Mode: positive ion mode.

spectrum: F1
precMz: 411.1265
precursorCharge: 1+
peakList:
- [91.111, 51]
- [125.068, 57]
- [144.829, 57]
- [149.054, 57]
- [163.038, 108, "C9H7O3+"]
- [201.123, 60]
- [249.073, 999, "C11H14NaO5+ (C6H10O5 lost)"]
ID: Ion C17H24NaO10+, likely [M+Na]+ of C17H24O10; structure open. (p = 0.86). It comes off at 7.6 min.
Ranked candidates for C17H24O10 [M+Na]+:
- Verbenalin, COC(=O)C1=COC(OC2OC(CO)C(O)C(O)C2O)C2C(C)CC(=O)C12: 0.30
- Geniposide, COC(=O)C1=COC(OC2OC(CO)C(O)C(O)C2O)C2C(CO)=CCC12: 0.05
- none of these: 0.65

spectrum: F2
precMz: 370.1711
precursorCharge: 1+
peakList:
- [113.059, 59, "C6H9O2+"]
- [127.075, 220, "C7H11O2+"]
- [131.070, 269, "C6H11O3+"]
- [145.086, 999, "C7H13O3+"]
ID: Ion formula probably C14H28NO10+. (p = 0.64). It comes off at 7.6 min.

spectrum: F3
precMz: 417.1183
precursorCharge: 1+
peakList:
- [86.096, 57]
- [201.122, 43]
- [255.034, 34]
- [255.065, 999, "C15H11O4+ (C6H10O5 lost)"]
- [255.096, 33]
- [285.076, 555]
- [288.282, 31]
ID: [M+H]+ of C21H20O9; a weak lead is Daidzin, O=c1c(-c2ccc(O)cc2)coc2cc(OC3OC(CO)C(O)C(O)C3O)ccc12 or something close to it. (p = 0.70). It comes off at 7.7 min.
Ranked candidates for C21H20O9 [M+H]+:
- Daidzin, O=c1c(-c2ccc(O)cc2)coc2cc(OC3OC(CO)C(O)C(O)C3O)ccc12: 0.18
- O=c1cc(-c2ccccc2)oc2cc(OC3OC(CO)C(O)C(O)C3O)cc(O)c12: 0.05
- none of these: 0.77

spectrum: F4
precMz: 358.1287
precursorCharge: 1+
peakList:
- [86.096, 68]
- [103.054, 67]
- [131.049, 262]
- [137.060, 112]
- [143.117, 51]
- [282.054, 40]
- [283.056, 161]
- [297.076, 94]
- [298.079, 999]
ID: Fragments with one fitting formula: 137.060 C8H9O2+, 103.054 C8H7+, 86.096 C5H12N+. No formula scored well. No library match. It comes off at 7.8 min.

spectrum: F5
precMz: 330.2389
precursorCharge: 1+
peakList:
- [86.096, 999, "C5H12N+"]
- [106.900, 50]
- [119.848, 65]
- [185.164, 164, "C10H21N2O+ (C6H11NO3 lost)"]
- [217.155, 89, "C10H21N2O3+ (C6H11NO lost)"]
- [301.170, 70]
ID: [M+H]+ of C16H31N3O4; a weak lead is Ile-Val-Val, CCC(C)C(N)C(=O)NC(C(=O)NC(C(=O)O)C(C)C)C(C)C or something close to it. Likely class: Polypeptides. (p = 0.52). It comes off at 7.8 min.
Ranked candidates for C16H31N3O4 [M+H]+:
- Ile-Val-Val, CCC(C)C(N)C(=O)NC(C(=O)NC(C(=O)O)C(C)C)C(C)C: 0.21
- Leu-Val-Val, CC(C)CC(N)C(=O)NC(C(=O)NC(C(=O)O)C(C)C)C(C)C: 0.19
- Val-Leu-Val, CC(C)CC(NC(=O)C(N)C(C)C)C(=O)NC(C(=O)O)C(C)C: 0.03
- none of these: 0.57

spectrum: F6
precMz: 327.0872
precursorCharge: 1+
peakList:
- [134.047, 68, "C5H4N5+ (C6H11NO4S lost)"]
- [137.060, 82]
- [165.023, 67, "C6H5N4S+ (C5H10N2O4 lost)"]
- [182.049, 999, "C6H8N5S+ (C5H7NO4 lost)"]
- [203.056, 49]
- [208.028, 981, "C7H6N5OS+ (C4H9NO3 lost)"]
- [227.197, 55]
- [247.077, 62]
- [251.930, 60]
ID: Tentatively CSc1nc(NC(=O)NC(C(=O)O)C(C)O)c2[nH]cnc2n1 (C11H14N6O4S, [M+H]+). (p = 0.54). It comes off at 7.9 min.
Ranked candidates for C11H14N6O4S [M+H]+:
- CSc1nc(NC(=O)NC(C(=O)O)C(C)O)c2[nH]cnc2n1: 0.54
- none of these: 0.46

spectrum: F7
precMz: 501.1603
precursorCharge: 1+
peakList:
- [177.054, 999, "C10H9O3+"]
- [193.049, 258, "C10H9O4+"]
- [270.172, 46]
- [376.180, 44]
- [424.043, 49]
- [493.006, 50]
ID: Ion formula probably C22H29O13+. (p = 0.74). It comes off at 8.0 min.
Ranked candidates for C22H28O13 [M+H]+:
- 4-Methylumbelliferyl beta-cellobioside, Cc1cc(=O)oc2cc(OC3OC(CO)C(OC4OC(CO)C(O)C(O)C4O)C(O)C3O)ccc12: 0.22
- Cc1cc(=O)oc2cc(OC3OC(CO)C(O)C(O)C3OC3OC(CO)C(O)C(O)C3O)ccc12: 0.04
- Cc1cc(=O)oc2cc(OC3OC(CO)C(O)C(OC4OC(CO)C(O)C(O)C4O)C3O)ccc12: 0.03
- none of these: 0.71

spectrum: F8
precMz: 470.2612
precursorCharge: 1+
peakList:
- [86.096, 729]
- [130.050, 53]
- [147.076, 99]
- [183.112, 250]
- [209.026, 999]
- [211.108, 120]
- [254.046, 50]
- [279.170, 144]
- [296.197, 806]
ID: Fragments with one fitting formula: 147.076 C5H11N2O3+, 86.096 C5H12N+. Possible markers: 86.096 (leucine or isoleucine immonium). No formula scored well. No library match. It comes off at 8.0 min.

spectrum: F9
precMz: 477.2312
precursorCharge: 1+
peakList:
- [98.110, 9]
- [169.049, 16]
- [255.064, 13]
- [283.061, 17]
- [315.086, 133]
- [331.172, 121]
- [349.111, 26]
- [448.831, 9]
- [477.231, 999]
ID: The ion is C20H38NaO11+. A better scan would help confirm this. It comes off at 8.1 min.

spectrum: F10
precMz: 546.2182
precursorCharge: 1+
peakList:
- [113.060, 32]
- [127.075, 206, "C7H11O2+"]
- [131.070, 64, "C6H11O3+"]
- [137.059, 86, "C8H9O2+"]
- [145.086, 790, "C7H13O3+"]
- [149.060, 240, "C9H9O2+"]
- [153.054, 202, "C8H9O3+"]
- [166.086, 285, "C9H12NO2+"]
- [190.086, 55, "C11H12NO2+"]
- [195.065, 999, "C10H11O4+"]
- [208.096, 48, "C11H14NO3+"]
- [212.092, 439, "C10H14NO4+"]
- [222.076, 32]
- [254.104, 43]
- [256.098, 40]
- [274.108, 53]
- [299.113, 38]
- [302.103, 111]
- [320.112, 37]
ID: Ion C24H36NO13+, likely [M+H]+ of C24H35NO13; structure open. (p = 0.80). It comes off at 8.1 min.

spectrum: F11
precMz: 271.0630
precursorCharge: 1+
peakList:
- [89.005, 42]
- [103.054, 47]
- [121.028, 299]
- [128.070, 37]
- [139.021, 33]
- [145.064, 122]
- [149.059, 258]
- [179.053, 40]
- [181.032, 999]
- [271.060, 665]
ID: Candidate ion formulas, none certain: C12H15O5S+ (80% of fragment height). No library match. It comes off at 8.2 min.

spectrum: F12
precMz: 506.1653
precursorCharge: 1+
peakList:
- [95.049, 40, "C6H7O+"]
- [123.044, 78, "C7H7O2+"]
- [147.044, 999, "C9H7O2+"]
- [164.070, 226, "C9H10NO2+"]
- [165.054, 52, "C9H9O3+"]
- [206.081, 50, "C11H12NO3+"]
- [291.086, 51, "C15H15O6+"]
ID: Ion C24H28NO11+, likely [M+H]+ of C24H27NO11; structure open. (p = 0.89). It comes off at 8.3 min.

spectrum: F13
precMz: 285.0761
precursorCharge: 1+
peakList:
- [242.056, 171, "C14H10O4+•"]
- [258.063, 42]
- [270.052, 282, "C15H10O5+•"]
- [279.996, 47]
- [285.076, 999, "C16H13O5+ (precursor)"]
ID: Ion C16H13O5+, likely [M+H]+ of C16H12O5; structure open. (p = 0.77). It comes off at 8.3 min.
Ranked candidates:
- 2-(3-hydroxy-4-methoxyphenyl)chromenylium-5,7-diol, COc1ccc(-c2ccc3c(O)cc(O)cc3[o+]2)cc1O as [M]+: 0.12
- biochanin A, COc1ccc(-c2coc3cc(O)cc(O)c3c2=O)cc1 as [M+H]+: 0.06
- Acacetin, COc1ccc(-c2cc(=O)c3c(O)cc(O)cc3o2)cc1 as [M+H]+: 0.06
- none of these: 0.76

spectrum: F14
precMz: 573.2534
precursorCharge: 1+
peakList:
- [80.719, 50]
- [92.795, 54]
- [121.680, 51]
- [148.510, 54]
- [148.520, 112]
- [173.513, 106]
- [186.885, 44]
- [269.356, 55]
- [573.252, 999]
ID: Ion formula probably C25H42NaO13+. This ion alone may not settle the call. It comes off at 8.4 min.

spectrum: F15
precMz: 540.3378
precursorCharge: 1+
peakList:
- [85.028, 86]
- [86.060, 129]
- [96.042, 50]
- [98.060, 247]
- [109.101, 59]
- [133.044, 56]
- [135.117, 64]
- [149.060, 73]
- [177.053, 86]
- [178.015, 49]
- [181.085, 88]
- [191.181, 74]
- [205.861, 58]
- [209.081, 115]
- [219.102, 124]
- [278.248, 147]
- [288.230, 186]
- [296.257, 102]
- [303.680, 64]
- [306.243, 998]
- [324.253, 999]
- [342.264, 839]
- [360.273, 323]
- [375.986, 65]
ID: Ion formula probably C25H50NO11+. It comes off at 8.4 min.

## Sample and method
Source: Sorghum bicolor
MS platform: Orbitrap Fusion
Preparation in this study: Roots ground under dry ice, methanol-chloroform-water extraction, polar phase concentrated 5x; Acquity HSS T3 UPLC, water/acetonitrile with formic acid, Orbitrap Fusion, positive ESI, data-dependent HCD MS2.
Method: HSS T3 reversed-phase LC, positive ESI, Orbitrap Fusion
Strain: accession PI29
Material: root
Title: Sorghum Root Metabolomics
Tags: Sorghum, root, plant
